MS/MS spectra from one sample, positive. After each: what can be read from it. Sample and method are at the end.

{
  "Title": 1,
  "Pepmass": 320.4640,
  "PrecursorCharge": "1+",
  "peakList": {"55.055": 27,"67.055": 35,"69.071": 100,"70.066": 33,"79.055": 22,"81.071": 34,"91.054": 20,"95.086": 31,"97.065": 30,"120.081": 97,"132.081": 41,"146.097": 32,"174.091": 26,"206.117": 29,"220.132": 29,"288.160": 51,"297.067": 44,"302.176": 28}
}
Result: Low-mass fragments fit 95.086 C7H11+, 81.071 C6H9+, 79.055 C6H7+, 70.066 C4H8N+, 69.071 C5H9+, 67.055 C5H7+, 55.055 C4H7+. Possible markers: 70.066 (proline immonium). Observed at 3.9 min.

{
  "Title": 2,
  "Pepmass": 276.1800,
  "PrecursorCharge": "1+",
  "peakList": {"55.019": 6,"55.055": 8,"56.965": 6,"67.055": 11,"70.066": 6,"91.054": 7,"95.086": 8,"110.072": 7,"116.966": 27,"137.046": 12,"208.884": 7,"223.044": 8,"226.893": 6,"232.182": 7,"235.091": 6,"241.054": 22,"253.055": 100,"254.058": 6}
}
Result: Low-mass fragments fit 95.086 C7H11+, 91.054 C7H7+, 70.066 C4H8N+, 67.055 C5H7+, 55.055 C4H7+, 55.019 C3H3O+. Observed at 3.9 min.

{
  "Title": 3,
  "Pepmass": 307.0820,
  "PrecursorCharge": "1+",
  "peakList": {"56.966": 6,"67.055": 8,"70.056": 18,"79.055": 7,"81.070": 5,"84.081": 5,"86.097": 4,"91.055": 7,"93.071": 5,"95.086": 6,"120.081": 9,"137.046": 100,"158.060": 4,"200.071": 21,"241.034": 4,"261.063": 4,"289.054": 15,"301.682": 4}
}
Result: Low-mass fragments fit 120.081 C8H10N+, 95.086 C7H11+, 91.055 C7H7+, 81.070 C6H9+, 79.055 C6H7+, 67.055 C5H7+. Observed at 3.9 min.

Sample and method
Sample origin: Papio
Instrument: Q Exactive
Preparation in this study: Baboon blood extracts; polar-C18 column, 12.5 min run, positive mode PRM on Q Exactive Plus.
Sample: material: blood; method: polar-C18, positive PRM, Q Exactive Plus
Data set: Massive UTEP BB Pos PRM 04192019
